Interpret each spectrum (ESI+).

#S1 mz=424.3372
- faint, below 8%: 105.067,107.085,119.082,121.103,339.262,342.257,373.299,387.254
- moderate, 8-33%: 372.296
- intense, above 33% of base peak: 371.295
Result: Best ion formula, uncertain: C25H46NO4+. A better scan would help confirm this. RT = 25.4 min.
Peaks: 107.085 = C8H11+; 371.295 = C25H39O2+ (2 H2O + NH3 lost)
Structure candidates for C25H42O4 [M+NH4]+, most likely first: Methyl Deoxycholate, COC(=O)CCC(C)C1CCC2C3CCC4CC(O)CCC4(C)C3CC(O)C12C (0.22); COC(=O)CCC(C)C1CCC2C3C(O)CC4CC(O)CCC4(C)C3CCC12C (0.05); none of these (0.73)

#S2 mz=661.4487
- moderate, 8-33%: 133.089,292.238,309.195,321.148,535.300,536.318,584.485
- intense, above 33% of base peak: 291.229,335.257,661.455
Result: Best ion formula, uncertain: C35H65O11+. Another ion of the same compound would help confirm this. RT = 25.5 min.
Peaks: 291.229 = C19H31O2+; 321.148 = C21H21O3+; 335.257 = C21H35O3+; 661.455 = C35H65O11+ (precursor)

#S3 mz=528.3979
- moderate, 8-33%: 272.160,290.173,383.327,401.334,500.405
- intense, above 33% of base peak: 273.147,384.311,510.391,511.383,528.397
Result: C28H54N3O6+; most likely C28H53N3O6 as [M+H]+. No structure assigned. RT = 25.6 min.
Peaks: 272.160 = C12H22N3O4+; 273.147 = C17H21O3+; 290.173 = C17H24NO3+; 384.311 = C22H42NO4+; 401.334 = C22H45N2O4+; 500.405 = C27H54N3O5+ (CO lost); 510.391 = C28H52N3O5+ (H2O lost); 528.397 = C28H54N3O6+ (precursor)

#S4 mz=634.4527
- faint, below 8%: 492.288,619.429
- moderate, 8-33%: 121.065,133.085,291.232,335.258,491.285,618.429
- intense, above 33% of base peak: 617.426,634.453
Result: Tentatively Nonoxynol-9, CCCCCCCCCc1ccc(OCCOCCOCCOCCOCCOCCOCCOCCOCCO)cc1 (C33H60O10, [M+NH4]+). RT = 25.6 min.
Peaks: 121.065 = C8H9O+; 133.085 = C6H13O3+; 291.232 = C19H31O2+; 335.258 = C21H35O3+; 491.285 = C24H43O10+; 617.426 = C33H61O10+ (NH3 lost); 634.453 = C33H64NO10+ (precursor)
Structure candidates for C33H60O10 [M+NH4]+, most likely first: Nonoxynol-9, CCCCCCCCCc1ccc(OCCOCCOCCOCCOCCOCCOCCOCCOCCO)cc1 (0.53); CCC(C)CCC(CC)c1ccc(OCCOCCOCCOCCOCCOCCOCCOCCOCCO)cc1 (0.08); CCC(C)CC(C)(CC)c1ccc(OCCOCCOCCOCCOCCOCCOCCOCCOCCO)cc1 (0.07); CCCCCCC(C)(C)c1ccc(OCCOCCOCCOCCOCCOCCOCCOCCOCCO)cc1 (0.03); none of these (0.29)

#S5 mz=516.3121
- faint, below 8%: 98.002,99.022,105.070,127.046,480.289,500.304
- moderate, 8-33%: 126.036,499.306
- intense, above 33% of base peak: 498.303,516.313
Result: Tentative formulas, best first: C28H47NNaO4S+, score 0.08. Mass differences fit H2O to 498.303. RT = 25.5 min

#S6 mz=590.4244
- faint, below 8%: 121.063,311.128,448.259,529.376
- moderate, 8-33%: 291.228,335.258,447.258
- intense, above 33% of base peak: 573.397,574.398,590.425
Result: Best ion formula, uncertain: C31H60NO9+. RT = 25.2 min.
Peaks: 121.063 = C8H9O+; 291.228 = C19H31O2+; 447.258 = C22H39O9+; 529.376 = C29H53O8+ (C2H7NO lost); 573.397 = C31H57O9+ (NH3 lost)

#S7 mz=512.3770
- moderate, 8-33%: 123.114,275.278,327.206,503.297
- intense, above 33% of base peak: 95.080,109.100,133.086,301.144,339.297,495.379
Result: Not annotated. RT = 25.1 min

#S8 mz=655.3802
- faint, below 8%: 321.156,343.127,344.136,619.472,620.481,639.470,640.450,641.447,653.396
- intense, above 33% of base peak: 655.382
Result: [M+K]+ of C33H60O10; probably Nonoxynol-9, CCCCCCCCCc1ccc(OCCOCCOCCOCCOCCOCCOCCOCCOCCO)cc1 or a near isomer. Another ion of the same compound would help confirm this. RT = 25.6 min.
Peaks: 321.156 = C14H25O8+; 655.382 = C33H60KO10+ (precursor)

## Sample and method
Organism or sample type: Bacteria (unidentified marine isolate)
Instrument: micrOTOF-Q II
Sample metadata: material: bacterial culture extract; insecticidal activity class: C; medium: A1 liquid medium; method: C18 reverse phase, ESI positive, micrOTOF-Q II; extract: ethyl acetate
Dataset: Dataset Creation from GNPS Molcular Networking
Tags: Marine, Bacteria
